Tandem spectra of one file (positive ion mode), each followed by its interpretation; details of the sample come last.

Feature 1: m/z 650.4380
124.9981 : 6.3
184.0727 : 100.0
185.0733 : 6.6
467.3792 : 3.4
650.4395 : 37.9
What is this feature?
C33H65NO9P+; most likely C33H64NO9P as [M+H]+. No structure assigned. Likely class: Glycerophospholipids. Retention 578 s.
Fragment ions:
184.0727 C5H15NO4P+
650.4395 C33H65NO9P+ precursor

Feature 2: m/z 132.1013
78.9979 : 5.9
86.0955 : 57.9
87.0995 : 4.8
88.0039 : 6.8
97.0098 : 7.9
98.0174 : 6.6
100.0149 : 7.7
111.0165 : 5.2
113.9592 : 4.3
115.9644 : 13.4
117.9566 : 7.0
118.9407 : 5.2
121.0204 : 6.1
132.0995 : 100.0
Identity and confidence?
Precursor loses CH2O2 to 86.0955. Formula candidates: C6H14NO2+, score 0.09. Retention 589 s.

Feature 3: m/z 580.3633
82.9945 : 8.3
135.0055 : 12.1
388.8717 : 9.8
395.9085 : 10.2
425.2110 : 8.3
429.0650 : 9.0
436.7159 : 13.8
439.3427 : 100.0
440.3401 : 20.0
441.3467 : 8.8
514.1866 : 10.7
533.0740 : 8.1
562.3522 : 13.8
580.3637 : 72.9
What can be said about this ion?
Ion formula probably C28H55NO9P+. A better scan would help confirm this. Retention 582 s.
Fragment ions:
439.3427 C26H47O5+
562.3522 C28H53NO8P+ (loss of H2O)
580.3637 C28H55NO9P+ precursor

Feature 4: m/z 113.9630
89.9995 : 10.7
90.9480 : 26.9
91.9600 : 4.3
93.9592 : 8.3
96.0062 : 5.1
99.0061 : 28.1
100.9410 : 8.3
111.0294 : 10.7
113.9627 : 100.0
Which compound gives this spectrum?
Probably not a sample metabolite as such: iron adduct ion, FeC2H4NO+. Retention 555 s.

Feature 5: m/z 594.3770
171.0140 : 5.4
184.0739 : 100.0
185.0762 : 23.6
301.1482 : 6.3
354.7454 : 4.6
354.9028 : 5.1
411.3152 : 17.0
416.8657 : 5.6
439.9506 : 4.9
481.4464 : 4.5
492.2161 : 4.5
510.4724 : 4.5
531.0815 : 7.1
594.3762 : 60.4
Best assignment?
Tentatively the lipid PC 21:1;O (C29H56NO9P, [M+H]+). Retention 538 s.

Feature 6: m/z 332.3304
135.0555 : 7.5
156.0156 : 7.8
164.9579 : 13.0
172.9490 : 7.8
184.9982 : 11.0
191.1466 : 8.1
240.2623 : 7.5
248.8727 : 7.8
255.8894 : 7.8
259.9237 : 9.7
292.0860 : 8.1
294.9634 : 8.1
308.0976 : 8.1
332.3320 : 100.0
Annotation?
Ion formula probably C23H42N+. A better scan would help confirm this. Retention 546 s.

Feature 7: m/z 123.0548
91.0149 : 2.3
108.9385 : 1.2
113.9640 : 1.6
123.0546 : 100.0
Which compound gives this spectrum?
Ion formula probably C6H7N2O+. Retention 568 s.

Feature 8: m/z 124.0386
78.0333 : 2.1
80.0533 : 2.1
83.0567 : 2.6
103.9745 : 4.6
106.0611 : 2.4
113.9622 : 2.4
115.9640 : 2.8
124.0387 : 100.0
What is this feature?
The ion is C6H6NO2+. A better scan would help confirm this. Retention 582 s.

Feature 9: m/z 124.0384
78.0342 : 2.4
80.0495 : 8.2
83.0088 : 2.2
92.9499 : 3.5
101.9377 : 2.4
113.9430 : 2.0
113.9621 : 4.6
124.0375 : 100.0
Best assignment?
Precursor loses CO2 to 80.0495. Retention 560 s.

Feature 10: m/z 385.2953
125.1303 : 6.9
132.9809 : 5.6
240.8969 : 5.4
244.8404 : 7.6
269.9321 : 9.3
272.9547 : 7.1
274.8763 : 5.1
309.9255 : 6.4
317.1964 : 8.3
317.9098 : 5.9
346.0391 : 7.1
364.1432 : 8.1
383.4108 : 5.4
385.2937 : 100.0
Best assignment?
Ion formula probably C20H42NaO5+. This ion alone may not settle the call. Retention 573 s.

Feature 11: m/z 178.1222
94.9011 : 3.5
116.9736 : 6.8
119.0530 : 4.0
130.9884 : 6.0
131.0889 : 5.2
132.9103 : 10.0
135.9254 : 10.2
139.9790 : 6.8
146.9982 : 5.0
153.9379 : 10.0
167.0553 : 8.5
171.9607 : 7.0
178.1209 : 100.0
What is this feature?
Ion formula probably C11H16NO+. A better scan would help confirm this. Retention 563 s.

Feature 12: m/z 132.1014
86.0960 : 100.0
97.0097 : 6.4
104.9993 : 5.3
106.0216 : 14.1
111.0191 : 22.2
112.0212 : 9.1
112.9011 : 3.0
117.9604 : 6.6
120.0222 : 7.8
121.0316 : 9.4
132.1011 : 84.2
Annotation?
C6H14NO2+; most likely C6H13NO2 as [M+H]+. No structure assigned. Likely class: Carboxylic acids and derivatives. A better scan would help confirm this. Retention 590 s.
Fragment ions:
86.0960 C5H12N+ (loss of CH2O2)
132.1011 C6H14NO2+ precursor
Chance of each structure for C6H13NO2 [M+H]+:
Leucine, CC(C)CC(N)C(=O)O (0.45)
Isoleucine, CCC(C)C(N)C(=O)O (0.09)
other (0.46)

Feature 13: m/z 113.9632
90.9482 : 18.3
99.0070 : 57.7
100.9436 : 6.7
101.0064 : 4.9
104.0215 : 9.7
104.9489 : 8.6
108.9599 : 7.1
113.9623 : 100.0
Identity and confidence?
Likely inorganic or metal-containing ion. Retention 541 s.

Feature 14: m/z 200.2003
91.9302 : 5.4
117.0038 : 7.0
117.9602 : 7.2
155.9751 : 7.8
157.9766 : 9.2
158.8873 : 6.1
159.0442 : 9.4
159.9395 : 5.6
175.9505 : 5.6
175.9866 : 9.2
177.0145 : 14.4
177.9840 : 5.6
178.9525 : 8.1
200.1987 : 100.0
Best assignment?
Ion formula probably C12H26NO+. Retention 561 s.

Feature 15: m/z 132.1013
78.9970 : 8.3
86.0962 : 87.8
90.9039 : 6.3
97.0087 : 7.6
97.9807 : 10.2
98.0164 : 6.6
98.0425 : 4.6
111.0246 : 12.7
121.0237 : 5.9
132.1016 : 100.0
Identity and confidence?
Tentatively Leucine, CC(C)CC(N)C(=O)O or a related isomer (C6H13NO2, [M+H]+). A better scan would help confirm this. Retention 556 s.
Fragment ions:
86.0962 C5H12N+ (loss of CH2O2)
132.1016 C6H14NO2+ precursor
Chance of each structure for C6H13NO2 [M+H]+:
Leucine, CC(C)CC(N)C(=O)O (0.58)
Isoleucine, CCC(C)C(N)C(=O)O (0.08)
other (0.34)

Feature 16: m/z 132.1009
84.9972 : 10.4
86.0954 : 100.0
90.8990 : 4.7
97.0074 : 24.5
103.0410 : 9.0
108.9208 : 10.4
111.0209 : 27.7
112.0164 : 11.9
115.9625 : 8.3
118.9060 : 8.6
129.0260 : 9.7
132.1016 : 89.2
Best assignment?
Tentatively Leucine, CC(C)CC(N)C(=O)O or a related isomer (C6H13NO2, [M+H]+). Retention 557 s.
Fragment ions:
86.0954 C5H12N+ (loss of CH2O2)
132.1016 C6H14NO2+ precursor
Chance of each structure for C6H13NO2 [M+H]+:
Leucine, CC(C)CC(N)C(=O)O (0.59)
Isoleucine, CCC(C)C(N)C(=O)O (0.08)
other (0.33)

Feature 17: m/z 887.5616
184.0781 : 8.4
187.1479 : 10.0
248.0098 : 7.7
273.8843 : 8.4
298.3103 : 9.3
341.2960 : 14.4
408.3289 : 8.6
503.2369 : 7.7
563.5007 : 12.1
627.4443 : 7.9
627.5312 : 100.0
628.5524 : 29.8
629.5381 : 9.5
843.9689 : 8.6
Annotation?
Probably PI 38:4, C47H83O13P, as [M+H]+. Retention 571 s.
Fragment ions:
187.1479 C14H19+
503.2369 C24H40O9P+
563.5007 C36H67O4+
627.4443 C35H63O9+
627.5312 C41H71O4+

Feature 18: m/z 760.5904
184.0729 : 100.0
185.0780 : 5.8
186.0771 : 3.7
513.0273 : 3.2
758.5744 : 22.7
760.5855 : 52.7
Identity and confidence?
Probably PC 34:1, C42H82NO8P, as [M+H]+. A better scan would help confirm this. Retention 572 s.
Fragment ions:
184.0729 C5H15NO4P+
760.5855 C42H83NO8P+ precursor

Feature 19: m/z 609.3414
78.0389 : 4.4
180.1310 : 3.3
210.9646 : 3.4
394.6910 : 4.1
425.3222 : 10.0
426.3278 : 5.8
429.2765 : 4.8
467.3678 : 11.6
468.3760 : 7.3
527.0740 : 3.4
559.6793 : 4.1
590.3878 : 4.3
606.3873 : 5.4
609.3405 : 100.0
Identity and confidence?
The ion is C34H50NaO8+. This ion alone may not settle the call. Retention 583 s.

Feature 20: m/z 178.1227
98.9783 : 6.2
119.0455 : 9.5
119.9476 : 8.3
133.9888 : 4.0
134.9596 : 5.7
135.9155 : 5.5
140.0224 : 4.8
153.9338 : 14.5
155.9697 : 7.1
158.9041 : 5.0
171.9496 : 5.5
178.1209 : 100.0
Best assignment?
The ion is C11H16NO+. A better scan would help confirm this. Retention 560 s.

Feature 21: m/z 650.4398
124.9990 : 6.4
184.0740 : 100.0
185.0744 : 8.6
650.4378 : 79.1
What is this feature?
Tentatively the lipid PC 25:1;O (C33H64NO9P, [M+H]+). A better scan would help confirm this. Retention 580 s.
Fragment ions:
124.9990 C2H6O4P+
650.4378 C33H65NO9P+ precursor

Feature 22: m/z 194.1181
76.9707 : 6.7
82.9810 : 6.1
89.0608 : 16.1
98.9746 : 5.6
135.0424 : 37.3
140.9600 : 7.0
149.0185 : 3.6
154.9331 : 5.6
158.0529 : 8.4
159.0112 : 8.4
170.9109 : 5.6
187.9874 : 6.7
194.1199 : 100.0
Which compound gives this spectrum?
Formula candidates: C11H16NO2+, score 0.14. Retention 538 s.

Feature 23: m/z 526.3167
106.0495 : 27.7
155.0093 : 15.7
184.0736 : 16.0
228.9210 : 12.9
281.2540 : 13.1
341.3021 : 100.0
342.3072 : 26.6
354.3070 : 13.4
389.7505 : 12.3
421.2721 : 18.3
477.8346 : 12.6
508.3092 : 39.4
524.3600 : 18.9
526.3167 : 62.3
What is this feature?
Probably LPS 18:0, C24H48NO9P, as [M+H]+. Retention 561 s.

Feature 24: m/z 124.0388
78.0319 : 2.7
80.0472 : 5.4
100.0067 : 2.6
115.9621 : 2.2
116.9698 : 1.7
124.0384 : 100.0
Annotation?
The ion is C6H6NO2+. Retention 585 s.

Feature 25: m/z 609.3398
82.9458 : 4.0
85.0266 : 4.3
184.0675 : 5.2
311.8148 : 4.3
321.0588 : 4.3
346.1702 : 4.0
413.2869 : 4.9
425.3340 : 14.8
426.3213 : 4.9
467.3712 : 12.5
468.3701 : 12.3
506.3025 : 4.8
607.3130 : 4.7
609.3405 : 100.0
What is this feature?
The ion is C34H50NaO8+. This ion alone may not settle the call. Retention 582 s.

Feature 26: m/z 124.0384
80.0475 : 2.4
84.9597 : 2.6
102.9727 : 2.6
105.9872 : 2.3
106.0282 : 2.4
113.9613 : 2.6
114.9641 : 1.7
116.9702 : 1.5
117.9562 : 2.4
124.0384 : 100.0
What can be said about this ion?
The ion is C6H6NO2+. A better scan would help confirm this. Retention 547 s.

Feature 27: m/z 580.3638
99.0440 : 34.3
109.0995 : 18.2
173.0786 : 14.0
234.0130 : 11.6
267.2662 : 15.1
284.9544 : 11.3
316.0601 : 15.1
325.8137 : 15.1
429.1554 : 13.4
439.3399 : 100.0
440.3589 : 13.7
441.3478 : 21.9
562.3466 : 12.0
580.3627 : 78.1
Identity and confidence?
Ion formula probably C28H55NO9P+. A better scan would help confirm this. Retention 581 s.
Fragment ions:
99.0440 C5H7O2+
267.2662 C18H35O+
439.3399 C26H47O5+
441.3478 C26H50O3P+
562.3466 C28H53NO8P+ (loss of H2O)
580.3627 C28H55NO9P+ precursor

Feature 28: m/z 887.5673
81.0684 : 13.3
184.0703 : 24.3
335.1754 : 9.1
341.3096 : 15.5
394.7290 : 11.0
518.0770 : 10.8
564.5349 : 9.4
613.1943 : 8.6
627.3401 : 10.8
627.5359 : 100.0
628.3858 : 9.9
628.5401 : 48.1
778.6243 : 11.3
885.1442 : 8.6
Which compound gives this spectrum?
Probably PI 38:4, C47H83O13P, as [M+H]+. Retention 585 s.
Fragment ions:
81.0684 C6H9+
335.1754 C19H28O3P+
627.5359 C41H71O4+

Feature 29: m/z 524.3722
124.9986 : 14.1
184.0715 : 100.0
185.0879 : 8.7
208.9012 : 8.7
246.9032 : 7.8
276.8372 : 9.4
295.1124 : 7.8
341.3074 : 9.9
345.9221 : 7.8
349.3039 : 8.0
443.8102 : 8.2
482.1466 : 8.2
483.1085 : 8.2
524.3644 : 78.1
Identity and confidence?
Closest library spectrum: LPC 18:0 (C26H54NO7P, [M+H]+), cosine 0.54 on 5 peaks; too weak to name it. Retention 546 s.

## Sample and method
Mass spectrometer: maXis
Run type: pooled QC
Study: CalTech murine model autism study
Repository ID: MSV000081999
